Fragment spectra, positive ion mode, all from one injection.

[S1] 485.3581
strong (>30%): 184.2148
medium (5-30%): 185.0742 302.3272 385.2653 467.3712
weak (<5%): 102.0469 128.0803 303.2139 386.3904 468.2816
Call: The ion is C26H49N2O6+. A better scan would help confirm this. Much of the strong signal is not assigned to this ion. Retention 210 s.

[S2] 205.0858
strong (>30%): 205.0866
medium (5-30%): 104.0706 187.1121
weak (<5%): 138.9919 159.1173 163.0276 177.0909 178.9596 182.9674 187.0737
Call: Tentative composition C12H13O3+. A better scan would help confirm this. Retention 211 s.

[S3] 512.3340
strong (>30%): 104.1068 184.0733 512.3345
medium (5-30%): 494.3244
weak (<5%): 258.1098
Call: A weak lead: LPC 16:0;O, C24H50NO8P, [M+H]+. Confidence 0.99. Retention 214 s.
Annotated peaks: 512.3345: C24H51NO8P+ (precursor) | 494.3244: C24H49NO7P+ loss of H2O | 184.0733: C5H15NO4P+ | 104.1068: C5H14NO+

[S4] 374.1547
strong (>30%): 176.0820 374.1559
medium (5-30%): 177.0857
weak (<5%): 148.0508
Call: [M+H]+ of C19H22ClN5O, probably Trazodone, O=c1n(CCCN2CCN(c3cccc(Cl)c3)CC2)nc2ccccn12. Likely class: Diazinanes. What was isolated is the M+2 isotope of that ion. Confidence 0.82. Retention 225 s.

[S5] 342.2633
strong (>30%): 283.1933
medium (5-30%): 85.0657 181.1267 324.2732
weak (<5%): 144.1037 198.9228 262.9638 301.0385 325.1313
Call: The ion is C19H36NO4+. A better scan would help confirm this. Much of the strong signal is not assigned to this ion. Retention 241 s.

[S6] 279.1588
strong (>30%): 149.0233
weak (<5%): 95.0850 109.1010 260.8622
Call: Tentatively Dibutyl phthalate, CCCCOC(=O)c1ccccc1C(=O)OCCCC or a related isomer (C16H22O4, [M+H]+). Likely class: Benzene and substituted derivatives. Confidence 0.52. Retention 241 s.
Possible structures for C16H22O4 [M+H]+ (probability): Dibutyl phthalate, CCCCOC(=O)c1ccccc1C(=O)OCCCC (0.52) | Diisobutyl phthalate, CC(C)COC(=O)c1ccccc1C(=O)OCC(C)C (0.07) | MEHP, CCCCC(CC)COC(=O)c1ccccc1C(=O)O (0.05) | something else (0.36)
Annotated peaks: 149.0233: C8H5O3+ loss of C8H18O

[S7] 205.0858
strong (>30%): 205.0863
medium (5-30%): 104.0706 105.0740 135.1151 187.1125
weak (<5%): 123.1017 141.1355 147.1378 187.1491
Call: Tentative composition C12H13O3+. A better scan would help confirm this. Retention 249 s.

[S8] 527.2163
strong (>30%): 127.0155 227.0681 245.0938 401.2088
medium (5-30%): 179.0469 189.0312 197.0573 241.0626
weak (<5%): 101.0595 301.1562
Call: C22H41O10P2+; most likely C22H40O10P2 as [M+H]+. No structure assigned. Confidence 0.81. Retention 251 s.
Possible structures for C22H40O10P2 [M+H]+ (probability): COP(=O)(OC)OCC(CO)(CO)COP(=O)(OC)Oc1ccc(C(C)(C)C)cc1C(C)(C)C (in silico) (0.14) | something else (0.86)
Annotated peaks: 401.2088: C20H34O6P+ loss of C2H7O4P | 301.1562: C15H26O4P+ | 245.0938: C11H18O4P+ | 241.0626: C11H14O4P+ | 227.0681: C7H16O6P+ | 197.0573: C6H14O5P+ | 189.0312: C7H10O4P+ | 179.0469: C6H12O4P+ | 127.0155: C2H8O4P+ | 101.0595: C5H9O2+

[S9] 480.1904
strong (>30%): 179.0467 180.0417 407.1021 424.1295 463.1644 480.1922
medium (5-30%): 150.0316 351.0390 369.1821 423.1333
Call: Losses from the precursor: NH3 to 463.1644, C4H8 to 424.1295. Retention 255 s.

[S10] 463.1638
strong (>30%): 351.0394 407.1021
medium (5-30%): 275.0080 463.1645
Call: Losses from the precursor: C4H8 to 407.1021. Tentative formulas, best first: C20H33O8P2+, score 0.40. Retention 261 s.

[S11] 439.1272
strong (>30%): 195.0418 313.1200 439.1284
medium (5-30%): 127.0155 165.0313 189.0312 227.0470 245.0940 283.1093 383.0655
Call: Tentative formulas, best first: C17H29O9P2+, score 0.54; C22H25NaO6P+, score 0.23. If right, neutral C17H28O9P2, [M+H]+. Assuming C17H29O9P2+: main product ions: 383.0655 C13H21O9P2+, 313.1200 C15H22O5P+, 283.1093 C14H20O4P+, 245.0940 C11H18O4P+, 227.0470 C10H12O4P+, 195.0418 C6H12O5P+, 189.0312 C7H10O4P+, 165.0313 C5H10O4P+, 127.0155 C2H8O4P+. Retention 269 s.

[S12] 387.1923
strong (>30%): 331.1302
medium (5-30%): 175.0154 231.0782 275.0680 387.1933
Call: Tentative composition C22H23N6O+. May be an in-source fragment. Confidence 0.72. Retention 276 s.
Annotated peaks: 387.1933: C22H23N6O+ (precursor) | 331.1302: C18H15N6O+ loss of C4H8

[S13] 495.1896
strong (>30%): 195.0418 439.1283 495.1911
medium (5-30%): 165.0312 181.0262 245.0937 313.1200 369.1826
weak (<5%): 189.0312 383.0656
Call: Losses from the precursor: C4H8 to 439.1283. Tentative formulas, best first: C21H37O9P2+, score 0.82. If right, neutral C21H36O9P2, [M+H]+. Assuming C21H37O9P2+: assigned ions: 439.1283 C17H29O9P2+, 383.0656 C13H21O9P2+, 369.1826 C19H30O5P+, 313.1200 C15H22O5P+, 245.0937 C11H18O4P+, 195.0418 C6H12O5P+, 189.0312 C7H10O4P+, 181.0262 C5H10O5P+, 165.0312 C5H10O4P+. Retention 278 s.

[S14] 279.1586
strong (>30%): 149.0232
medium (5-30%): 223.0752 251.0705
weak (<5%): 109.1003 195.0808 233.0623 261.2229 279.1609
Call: The ion is C16H23O4+. Likely class: Benzene and substituted derivatives. A better scan would help confirm this. Confidence 0.96. Retention 282 s.
Possible structures for C16H22O4 [M+H]+ (probability): Diisobutyl phthalate, CC(C)COC(=O)c1ccccc1C(=O)OCC(C)C (0.05) | Dibutyl phthalate, CCCCOC(=O)c1ccccc1C(=O)OCCCC (0.05) | MEHP, CCCCC(CC)COC(=O)c1ccccc1C(=O)O (0.05) | Octyl hydrogen phthalate, CCCCCCCCOC(=O)c1ccccc1C(=O)O (0.04) | something else (0.81)
Annotated peaks: 279.1609: C16H23O4+ (precursor) | 149.0232: C8H5O3+ loss of C8H18O

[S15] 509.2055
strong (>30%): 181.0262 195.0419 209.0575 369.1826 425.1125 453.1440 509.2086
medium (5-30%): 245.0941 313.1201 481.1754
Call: Losses from the precursor: C2H4 to 481.1754, C4H8 to 453.1440. Tentative formulas, best first: C22H39O9P2+, score 0.67. If right, neutral C22H38O9P2, [M+H]+. Assuming C22H39O9P2+: peaks explained: 481.1754 C20H35O9P2+, 453.1440 C18H31O9P2+, 425.1125 C16H27O9P2+, 369.1826 C19H30O5P+, 313.1201 C15H22O5P+, 245.0941 C11H18O4P+, 209.0575 C7H14O5P+, 195.0419 C6H12O5P+, 181.0262 C5H10O5P+. Retention 290 s.

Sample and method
Instrument: LTQ Velos ETD
Sample: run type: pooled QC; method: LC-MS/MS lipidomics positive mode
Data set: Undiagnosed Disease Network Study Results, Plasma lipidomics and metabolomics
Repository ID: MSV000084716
